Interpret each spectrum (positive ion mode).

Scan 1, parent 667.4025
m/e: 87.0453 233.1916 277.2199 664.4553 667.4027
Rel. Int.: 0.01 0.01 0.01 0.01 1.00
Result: [M+Na]+ of C34H60O11; a weak lead is CCCCCCCCc1ccc(OCCOCCOCCOCCOCCOCCOCCOCCOCCOC(C)=O)cc1 or something close to it. Another ion of the same compound would help confirm this. Retention 7.2 min.
Peak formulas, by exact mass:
87.0453 C4H7O2+
233.1916 C16H25O+
277.2199 C18H29O2+
667.4027 precursor

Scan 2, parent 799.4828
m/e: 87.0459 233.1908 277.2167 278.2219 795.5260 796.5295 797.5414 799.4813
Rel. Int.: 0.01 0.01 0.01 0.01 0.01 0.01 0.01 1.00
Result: Ion formula C40H72NaO14+; adduct and structure open. Another ion of the same compound would help confirm this. Retention 7.1 min.

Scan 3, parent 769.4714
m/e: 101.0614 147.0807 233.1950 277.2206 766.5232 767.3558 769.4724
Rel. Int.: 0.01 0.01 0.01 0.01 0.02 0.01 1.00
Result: Ion formula C39H70NaO13+; adduct and structure open. Another ion of the same compound would help confirm this. Retention 7.4 min.

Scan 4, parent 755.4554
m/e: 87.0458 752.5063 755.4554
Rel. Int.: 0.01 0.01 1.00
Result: Ion formula C38H68NaO13+; adduct and structure open. Another ion of the same compound would help confirm this. Retention 7.1 min.

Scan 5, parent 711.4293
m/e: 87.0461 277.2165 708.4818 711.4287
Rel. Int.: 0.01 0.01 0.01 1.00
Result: Ion formula C36H64NaO12+; adduct and structure open. Another ion of the same compound would help confirm this. Retention 7.1 min.

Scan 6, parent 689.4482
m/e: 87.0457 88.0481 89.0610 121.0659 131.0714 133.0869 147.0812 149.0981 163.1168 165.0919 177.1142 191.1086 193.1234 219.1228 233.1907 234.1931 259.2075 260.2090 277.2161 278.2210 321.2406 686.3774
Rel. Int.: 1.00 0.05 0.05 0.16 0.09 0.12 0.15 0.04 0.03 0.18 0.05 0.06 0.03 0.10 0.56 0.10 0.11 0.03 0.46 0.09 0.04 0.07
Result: [M+H]+ of C36H64O12; best candidate, uncertain: CCCCCCCCc1ccc(OCCOCCOCCOCCOCCOCCOCCOCCOCCOCCOC(C)=O)cc1. Retention 7.1 min.
Peak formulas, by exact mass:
87.0457 C4H7O2+
89.0610 C4H9O2+
121.0659 C8H9O+
131.0714 C6H11O3+
133.0869 C6H13O3+
147.0812 C10H11O+
165.0919 C10H13O2+
177.1142 C8H17O4+
191.1086 C12H15O2+
219.1228 C10H19O5+
233.1907 C16H25O+
259.2075 C18H27O+
277.2161 C18H29O2+
Candidates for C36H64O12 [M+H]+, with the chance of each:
CCCCCCCCc1ccc(OCCOCCOCCOCCOCCOCCOCCOCCOCCOCCOC(C)=O)cc1 0.50
CC(=O)OCCOCCOCCOCCOCCOCCOCCOCCOCCOCCOc1ccc(C(C)(C)CC(C)(C)C)cc1 (in silico) 0.04
other 0.46

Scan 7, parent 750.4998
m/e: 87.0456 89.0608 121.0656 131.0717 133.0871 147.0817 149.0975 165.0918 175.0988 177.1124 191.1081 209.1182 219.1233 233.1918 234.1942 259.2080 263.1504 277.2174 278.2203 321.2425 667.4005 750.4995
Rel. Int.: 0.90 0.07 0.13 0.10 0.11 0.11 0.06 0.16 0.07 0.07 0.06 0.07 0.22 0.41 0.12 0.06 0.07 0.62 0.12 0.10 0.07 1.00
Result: [M+NH4]+ of C38H68O13; a weak lead is CCCCCCCCc1ccc(OCCOCCOCCOCCOCCOCCOCCOCCOCCOCCOCCOC(C)=O)cc1 or something close to it. Retention 7.1 min.
Peak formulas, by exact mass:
87.0456 C4H7O2+
89.0608 C4H9O2+
121.0656 C8H9O+
131.0717 C6H11O3+
133.0871 C6H13O3+
147.0817 C10H11O+
149.0975 C10H13O+
165.0918 C10H13O2+
175.0988 C8H15O4+
177.1124 C8H17O4+
191.1081 C12H15O2+
209.1182 C12H17O3+
219.1233 C10H19O5+
233.1918 C16H25O+
259.2080 C18H27O+
263.1504 C12H23O6+
277.2174 C18H29O2+
321.2425 C20H33O3+
750.4995 precursor
Candidates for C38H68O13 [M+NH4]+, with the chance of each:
CCCCCCCCc1ccc(OCCOCCOCCOCCOCCOCCOCCOCCOCCOCCOCCOC(C)=O)cc1 0.30
CC(=O)OCCOCCOCCOCCOCCOCCOCCOCCOCCOCCOCCOc1ccc(C(C)(C)CC(C)(C)C)cc1 (in silico) 0.11
other 0.59

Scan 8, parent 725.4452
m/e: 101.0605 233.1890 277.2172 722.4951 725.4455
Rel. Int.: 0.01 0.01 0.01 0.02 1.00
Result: C37H66NaO12+; most likely C37H66O12 as [M+Na]+. No structure assigned. Another ion of the same compound would help confirm this. Retention 7.4 min.
Peak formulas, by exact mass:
101.0605 C5H9O2+
233.1890 C14H26NaO+
725.4455 precursor

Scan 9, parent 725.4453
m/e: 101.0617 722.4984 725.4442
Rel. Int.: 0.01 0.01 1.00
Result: Ion formula C37H66NaO12+; adduct and structure open. Another ion of the same compound would help confirm this. Retention 7.4 min.

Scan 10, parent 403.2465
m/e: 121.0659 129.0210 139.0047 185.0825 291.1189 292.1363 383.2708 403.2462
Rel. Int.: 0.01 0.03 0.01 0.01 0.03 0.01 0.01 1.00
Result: Tentative composition C22H36NaO5+. A better scan would help confirm this. Retention 7.4 min.

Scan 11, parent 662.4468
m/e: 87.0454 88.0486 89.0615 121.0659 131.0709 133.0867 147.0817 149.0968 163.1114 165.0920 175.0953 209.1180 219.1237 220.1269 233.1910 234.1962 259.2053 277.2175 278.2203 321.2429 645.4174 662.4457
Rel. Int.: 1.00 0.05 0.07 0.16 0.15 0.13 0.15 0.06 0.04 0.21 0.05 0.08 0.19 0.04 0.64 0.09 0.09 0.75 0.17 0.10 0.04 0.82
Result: Fragments with one fitting formula: 89.0615 C4H9O2+, 87.0454 C4H7O2+. No formula scored well. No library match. Retention 7.2 min.

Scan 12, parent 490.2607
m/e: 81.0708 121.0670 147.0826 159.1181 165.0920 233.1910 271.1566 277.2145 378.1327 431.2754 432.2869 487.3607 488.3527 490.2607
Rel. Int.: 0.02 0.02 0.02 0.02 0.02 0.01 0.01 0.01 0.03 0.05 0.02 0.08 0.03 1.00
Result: Tentative composition C25H41NNaO5S+. Another ion of the same compound would help confirm this. Retention 7.5 min.

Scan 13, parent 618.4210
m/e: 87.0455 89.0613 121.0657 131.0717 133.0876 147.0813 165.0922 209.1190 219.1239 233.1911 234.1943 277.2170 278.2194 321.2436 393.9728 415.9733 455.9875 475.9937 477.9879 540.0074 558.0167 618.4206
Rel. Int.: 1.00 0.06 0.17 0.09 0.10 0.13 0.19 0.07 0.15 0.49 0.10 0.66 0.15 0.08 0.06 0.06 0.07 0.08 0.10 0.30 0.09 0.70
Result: [M+NH4]+ of C32H56O10; a weak lead is CCCCCCCCc1ccc(OCCOCCOCCOCCOCCOCCOCCOCCOC(C)=O)cc1 or something close to it. Retention 7.2 min.
Peak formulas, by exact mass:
87.0455 C4H7O2+
89.0613 C4H9O2+
121.0657 C8H9O+
131.0717 C6H11O3+
133.0876 C6H13O3+
147.0813 C10H11O+
165.0922 C10H13O2+
209.1190 C12H17O3+
219.1239 C10H19O5+
233.1911 C16H25O+
277.2170 C18H29O2+
321.2436 C20H33O3+
618.4206 precursor
Candidates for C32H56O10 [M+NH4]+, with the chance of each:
CCCCCCCCc1ccc(OCCOCCOCCOCCOCCOCCOCCOCCOC(C)=O)cc1 0.28
CC(=O)OCCOCCOCCOCCOCCOCCOCCOCCOc1ccc(C(C)(C)CC(C)(C)C)cc1 (in silico) 0.11
other 0.61

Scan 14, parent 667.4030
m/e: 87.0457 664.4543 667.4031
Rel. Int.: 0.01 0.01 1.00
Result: Ion formula C34H60NaO11+; adduct and structure open. Another ion of the same compound would help confirm this. Retention 7.1 min.

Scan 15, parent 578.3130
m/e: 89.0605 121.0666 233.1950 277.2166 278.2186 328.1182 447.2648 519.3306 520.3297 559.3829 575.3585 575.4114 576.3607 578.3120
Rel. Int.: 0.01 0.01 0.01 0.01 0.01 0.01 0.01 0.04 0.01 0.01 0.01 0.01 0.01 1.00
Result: Tentative composition C29H49NNaO7S+. Another ion of the same compound would help confirm this. Retention 7.4 min.
Peak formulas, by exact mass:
121.0666 C8H9O+
233.1950 C13H29OS+
278.2186 C14H32NO2S+
519.3306 C28H48NaO7+
578.3120 precursor

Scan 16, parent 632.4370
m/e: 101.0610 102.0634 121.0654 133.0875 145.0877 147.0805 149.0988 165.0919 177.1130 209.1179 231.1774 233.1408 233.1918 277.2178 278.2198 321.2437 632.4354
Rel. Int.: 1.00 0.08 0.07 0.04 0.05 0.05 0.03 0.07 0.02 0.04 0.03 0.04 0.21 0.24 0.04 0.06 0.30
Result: [M+NH4]+ of C33H58O10; a weak lead is CCCCCCCCc1ccc(OCCOCCOCCOCCOCCOCCOCCOCCC(=O)OCC)cc1 or something close to it. Retention 7.4 min.
Peak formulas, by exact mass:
101.0610 C5H9O2+
121.0654 C8H9O+
133.0875 C6H13O3+
145.0877 C7H13O3+
147.0805 C10H11O+
165.0919 C10H13O2+
209.1179 C12H17O3+
233.1918 C16H25O+
277.2178 C18H29O2+
321.2437 C20H33O3+
632.4354 precursor
Candidates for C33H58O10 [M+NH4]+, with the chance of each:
CCC(=O)OCCOCCOCCOCCOCCOCCOCCOCCOc1ccc(C(C)(C)CC(C)(C)C)cc1 (in silico) 0.08
CCCCCCCCc1ccc(OCCOCCOCCOCCOCCOCCOCCOCCC(=O)OCC)cc1 0.03
other 0.89

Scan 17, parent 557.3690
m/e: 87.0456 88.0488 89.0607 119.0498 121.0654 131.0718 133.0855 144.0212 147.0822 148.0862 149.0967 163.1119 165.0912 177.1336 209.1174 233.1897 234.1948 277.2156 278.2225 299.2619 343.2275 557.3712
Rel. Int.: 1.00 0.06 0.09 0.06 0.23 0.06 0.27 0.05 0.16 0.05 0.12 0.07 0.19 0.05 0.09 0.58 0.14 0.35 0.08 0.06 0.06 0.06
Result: [M+H]+ of C30H52O9; best candidate, uncertain: CCCCCCCCc1ccc(OCCOCCOCCOCCOCCOCCOCCOC(C)=O)cc1. Likely class: Phenol ethers. Retention 7.2 min.
Peak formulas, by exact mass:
87.0456 C4H7O2+
89.0607 C4H9O2+
119.0498 C8H7O+
121.0654 C8H9O+
131.0718 C6H11O3+
133.0855 C6H13O3+
147.0822 C10H11O+
149.0967 C10H13O+
163.1119 C11H15O+
165.0912 C10H13O2+
209.1174 C12H17O3+
233.1897 C16H25O+
299.2619 C18H35O3+
557.3712 precursor
Candidates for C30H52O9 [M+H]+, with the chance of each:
CCCCCCCCc1ccc(OCCOCCOCCOCCOCCOCCOCCOC(C)=O)cc1 0.61
other 0.39

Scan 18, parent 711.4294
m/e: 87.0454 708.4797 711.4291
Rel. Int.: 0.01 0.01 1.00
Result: Ion formula C36H64NaO12+; adduct and structure open. Another ion of the same compound would help confirm this. Retention 7.1 min.

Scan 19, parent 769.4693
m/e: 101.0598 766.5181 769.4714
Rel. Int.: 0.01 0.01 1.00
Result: C39H70NaO13+; most likely C39H70O13 as [M+Na]+. No structure assigned. Another ion of the same compound would help confirm this. Retention 7.3 min.
Peak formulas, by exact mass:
101.0598 C5H9O2+
769.4714 precursor

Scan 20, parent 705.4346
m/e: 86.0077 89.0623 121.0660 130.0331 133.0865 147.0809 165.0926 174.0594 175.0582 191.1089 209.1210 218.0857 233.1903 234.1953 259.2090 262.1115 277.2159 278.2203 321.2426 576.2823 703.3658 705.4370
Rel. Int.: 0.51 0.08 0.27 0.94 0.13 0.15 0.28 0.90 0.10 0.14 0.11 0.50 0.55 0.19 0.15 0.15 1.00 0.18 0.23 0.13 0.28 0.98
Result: No formula scored well. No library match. Retention 7.3 min.

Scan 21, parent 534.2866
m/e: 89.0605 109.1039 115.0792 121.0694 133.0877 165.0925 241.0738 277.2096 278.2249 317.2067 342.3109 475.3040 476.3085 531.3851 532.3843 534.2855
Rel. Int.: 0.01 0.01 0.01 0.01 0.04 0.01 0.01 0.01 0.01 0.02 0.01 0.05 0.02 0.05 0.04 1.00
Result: Tentative composition C27H45NNaO6S+. A better scan would help confirm this. Retention 7.4 min.

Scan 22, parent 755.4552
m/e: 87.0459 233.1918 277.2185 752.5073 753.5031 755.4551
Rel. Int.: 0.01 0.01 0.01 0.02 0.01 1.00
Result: Ion formula C38H68NaO13+; adduct and structure open. Another ion of the same compound would help confirm this. Retention 7.1 min.

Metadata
Organism: Homo sapiens
Acquired on: maXis
Preparation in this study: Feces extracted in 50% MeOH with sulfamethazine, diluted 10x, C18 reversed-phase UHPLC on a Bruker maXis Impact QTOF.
Method: C18 RP-UHPLC, Bruker maXis Impact
Clinical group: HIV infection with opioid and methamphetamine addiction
Extract: 50% methanol
Treatment: with buffer
Material: feces
Dataset: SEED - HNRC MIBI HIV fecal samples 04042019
